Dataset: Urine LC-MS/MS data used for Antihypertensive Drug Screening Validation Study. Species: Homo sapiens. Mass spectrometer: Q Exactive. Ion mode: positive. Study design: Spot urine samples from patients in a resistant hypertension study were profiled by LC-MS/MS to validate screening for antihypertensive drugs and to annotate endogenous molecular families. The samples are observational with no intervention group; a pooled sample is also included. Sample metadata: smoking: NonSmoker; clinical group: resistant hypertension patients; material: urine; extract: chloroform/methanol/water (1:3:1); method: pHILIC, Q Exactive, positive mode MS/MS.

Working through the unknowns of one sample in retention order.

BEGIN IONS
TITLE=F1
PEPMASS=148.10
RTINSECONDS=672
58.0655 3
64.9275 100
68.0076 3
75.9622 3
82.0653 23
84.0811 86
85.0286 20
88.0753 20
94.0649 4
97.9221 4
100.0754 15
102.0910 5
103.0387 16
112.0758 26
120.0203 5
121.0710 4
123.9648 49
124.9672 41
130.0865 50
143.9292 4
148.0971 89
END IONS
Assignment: Fragments with one fitting formula: 82.0653 C5H8N+.

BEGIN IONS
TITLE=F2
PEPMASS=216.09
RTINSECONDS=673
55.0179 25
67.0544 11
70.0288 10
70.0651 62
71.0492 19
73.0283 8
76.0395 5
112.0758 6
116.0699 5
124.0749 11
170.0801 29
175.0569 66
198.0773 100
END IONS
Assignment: Fragments with one fitting formula: 112.0758 C6H10NO+, 71.0492 C4H7O+, 70.0651 C4H8N+, 70.0288 C3H4NO+, 67.0544 C5H7+, 55.0179 C3H3O+. Possible markers: 70.0651 (proline immonium).

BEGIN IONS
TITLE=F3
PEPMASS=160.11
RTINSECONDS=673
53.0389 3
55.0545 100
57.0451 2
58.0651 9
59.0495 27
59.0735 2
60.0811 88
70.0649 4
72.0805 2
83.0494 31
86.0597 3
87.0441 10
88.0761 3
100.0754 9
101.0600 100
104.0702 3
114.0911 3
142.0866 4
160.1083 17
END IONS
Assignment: Fragments with one fitting formula: 101.0600 C5H9O2+, 87.0441 C4H7O2+, 83.0494 C5H7O+, 60.0811 C3H10N+, 59.0495 C3H7O+, 58.0651 C3H8N+, 55.0545 C4H7+.

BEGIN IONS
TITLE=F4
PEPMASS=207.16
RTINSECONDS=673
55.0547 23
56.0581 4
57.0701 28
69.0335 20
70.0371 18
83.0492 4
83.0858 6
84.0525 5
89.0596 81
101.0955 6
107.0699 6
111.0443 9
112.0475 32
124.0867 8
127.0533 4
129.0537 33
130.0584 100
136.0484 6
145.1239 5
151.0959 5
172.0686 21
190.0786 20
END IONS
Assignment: Fragments with one fitting formula: 124.0867 C6H10N3+, 107.0699 C4H11O3+, 89.0596 C4H9O2+, 57.0701 C4H9+. Possible markers: 89.0596 (polyethylene glycol unit).

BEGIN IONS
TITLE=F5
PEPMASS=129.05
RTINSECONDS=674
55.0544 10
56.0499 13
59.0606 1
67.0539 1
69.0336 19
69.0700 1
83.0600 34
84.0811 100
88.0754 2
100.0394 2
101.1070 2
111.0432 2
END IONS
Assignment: Fragments with one fitting formula: 56.0499 C3H6N+, 55.0544 C4H7+.

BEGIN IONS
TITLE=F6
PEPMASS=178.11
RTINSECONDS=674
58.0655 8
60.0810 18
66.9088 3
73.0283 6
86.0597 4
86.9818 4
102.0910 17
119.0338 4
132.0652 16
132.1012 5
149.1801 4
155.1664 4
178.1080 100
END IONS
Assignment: Fragments with one fitting formula: 60.0810 C3H10N+, 58.0655 C3H8N+.

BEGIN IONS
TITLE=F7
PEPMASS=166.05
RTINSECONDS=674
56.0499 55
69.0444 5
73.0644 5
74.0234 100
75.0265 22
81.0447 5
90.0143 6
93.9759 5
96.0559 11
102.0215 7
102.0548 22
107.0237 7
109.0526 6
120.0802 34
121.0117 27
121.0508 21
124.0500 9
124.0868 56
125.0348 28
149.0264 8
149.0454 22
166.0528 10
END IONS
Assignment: Fragments with one fitting formula: 149.0454 C6H5N4O+, 125.0348 C5H5N2O2+, 124.0500 C5H6N3O+, 121.0508 C5H5N4+, 102.0548 C4H8NO2+, 96.0559 C4H6N3+, 74.0234 C2H4NO2+, 56.0499 C3H6N+.

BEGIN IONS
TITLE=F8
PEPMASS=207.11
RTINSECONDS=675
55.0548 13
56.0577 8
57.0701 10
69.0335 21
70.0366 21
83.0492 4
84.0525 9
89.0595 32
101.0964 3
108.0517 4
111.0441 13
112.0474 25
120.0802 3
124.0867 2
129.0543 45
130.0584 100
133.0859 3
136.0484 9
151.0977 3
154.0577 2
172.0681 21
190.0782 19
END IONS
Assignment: Fragments with one fitting formula: 111.0441 C6H7O2+, 89.0595 C4H9O2+, 69.0335 C4H5O+, 57.0701 C4H9+, 55.0548 C4H7+. Possible markers: 89.0595 (polyethylene glycol unit).

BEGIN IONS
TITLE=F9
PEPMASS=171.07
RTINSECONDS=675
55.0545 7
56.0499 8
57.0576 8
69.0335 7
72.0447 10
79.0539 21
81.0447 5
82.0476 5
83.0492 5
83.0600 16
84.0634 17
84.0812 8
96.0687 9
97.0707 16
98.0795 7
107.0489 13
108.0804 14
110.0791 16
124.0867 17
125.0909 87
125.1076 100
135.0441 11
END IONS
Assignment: Fragments with one fitting formula: 124.0867 C6H10N3+, 108.0804 C7H10N+, 84.0812 C5H10N+, 83.0600 C4H7N2+, 81.0447 C4H5N2+, 79.0539 C6H7+, 56.0499 C3H6N+, 55.0545 C4H7+.

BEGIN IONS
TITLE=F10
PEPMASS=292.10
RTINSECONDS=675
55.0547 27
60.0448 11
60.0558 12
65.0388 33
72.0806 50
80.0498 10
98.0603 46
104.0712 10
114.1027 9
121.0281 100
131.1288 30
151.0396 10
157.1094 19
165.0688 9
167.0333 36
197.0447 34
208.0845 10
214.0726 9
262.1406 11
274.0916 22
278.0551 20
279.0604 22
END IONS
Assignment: Fragments with one fitting formula: 121.0281 C7H5O2+, 114.1027 C5H12N3+, 98.0603 C5H8NO+, 80.0498 C5H6N+, 72.0806 C4H10N+, 65.0388 C5H5+, 60.0448 C2H6NO+, 55.0547 C4H7+.

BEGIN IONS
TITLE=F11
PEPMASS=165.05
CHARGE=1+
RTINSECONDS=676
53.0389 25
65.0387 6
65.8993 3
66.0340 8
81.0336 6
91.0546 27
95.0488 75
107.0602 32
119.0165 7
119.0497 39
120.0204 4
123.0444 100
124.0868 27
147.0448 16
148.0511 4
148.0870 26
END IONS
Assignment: Fragments with one fitting formula: 95.0488 C6H7O+, 91.0546 C7H7+, 66.0340 C4H4N+, 65.0387 C5H5+, 53.0389 C4H5+. Possible markers: 91.0546 (benzyl or tropylium).

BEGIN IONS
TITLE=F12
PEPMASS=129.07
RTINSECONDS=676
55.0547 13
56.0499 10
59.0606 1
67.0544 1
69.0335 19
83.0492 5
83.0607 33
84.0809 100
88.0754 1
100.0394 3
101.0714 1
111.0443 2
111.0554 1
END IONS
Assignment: Unknown.

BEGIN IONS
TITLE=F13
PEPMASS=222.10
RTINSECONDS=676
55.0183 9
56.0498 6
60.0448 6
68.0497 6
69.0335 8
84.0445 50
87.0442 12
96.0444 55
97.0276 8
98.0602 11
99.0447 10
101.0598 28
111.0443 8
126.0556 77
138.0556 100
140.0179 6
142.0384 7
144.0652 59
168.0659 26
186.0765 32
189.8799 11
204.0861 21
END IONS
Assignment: Fragments with one fitting formula: 168.0659 C8H10NO3+, 101.0598 C5H9O2+, 98.0602 C5H8NO+, 87.0442 C4H7O2+, 84.0445 C4H6NO+, 69.0335 C4H5O+, 68.0497 C4H6N+, 55.0183 C3H3O+. Possible markers: 84.0445 (glutamate or glutamine fragment).

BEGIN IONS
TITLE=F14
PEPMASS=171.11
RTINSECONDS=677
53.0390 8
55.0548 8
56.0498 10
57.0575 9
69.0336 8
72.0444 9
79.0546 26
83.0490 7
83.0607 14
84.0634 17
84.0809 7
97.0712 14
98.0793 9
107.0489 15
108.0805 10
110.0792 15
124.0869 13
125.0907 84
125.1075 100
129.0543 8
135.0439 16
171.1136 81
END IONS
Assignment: Fragments with one fitting formula: 124.0869 C6H10N3+.

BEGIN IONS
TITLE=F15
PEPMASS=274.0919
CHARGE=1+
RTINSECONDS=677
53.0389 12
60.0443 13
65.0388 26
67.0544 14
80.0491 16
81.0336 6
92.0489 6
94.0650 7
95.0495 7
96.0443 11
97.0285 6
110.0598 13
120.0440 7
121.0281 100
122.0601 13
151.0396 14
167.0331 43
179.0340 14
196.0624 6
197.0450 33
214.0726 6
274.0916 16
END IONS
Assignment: Fragments with one fitting formula: 122.0601 C7H8NO+, 121.0281 C7H5O2+, 110.0598 C6H8NO+, 80.0491 C5H6N+, 67.0544 C5H7+, 65.0388 C5H5+, 60.0443 C2H6NO+, 53.0389 C4H5+.
